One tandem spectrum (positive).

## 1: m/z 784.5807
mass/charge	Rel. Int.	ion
55.055	84	C4H7+
57.071	249	C4H9+
67.055	132	C5H7+
69.071	103	C5H9+
71.074	82
71.086	149	C5H11+
79.055	67	C6H7+
81.071	135	C6H9+
83.086	92	C6H11+
85.102	86	C6H13+
86.097	400	C5H12N+
91.055	34
93.070	45	C7H9+
95.086	167	C7H11+
97.102	41	C7H13+
109.102	76	C8H13+
110.022	71	C3H5NNaO2+
120.966	289
125.000	49
146.982	416	C2H5NaO4P+
184.073	154
207.998	1000	C3H8NNaO6P+
313.274	41	C19H37O3+
577.519	105	C35H70NaO4+
579.534	35
599.505	128
601.515	127
725.505	133
-> Best ion formula, uncertain: C42H84NNaO8P+. tR 5.6 min.

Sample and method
Sample origin: Mus musculus
Mass spectrometer: Q Exactive Plus
Sample metadata: method: C8 reverse phase, positive polarity, ddMS2, Q Exactive Plus; health: influenza; extract: methanol-water then dichloromethane-methanol; treatment: influenza A virus infection; material: lung tissue; latitude and longitude as deposited: 35.19 N, 97.44 W
Project: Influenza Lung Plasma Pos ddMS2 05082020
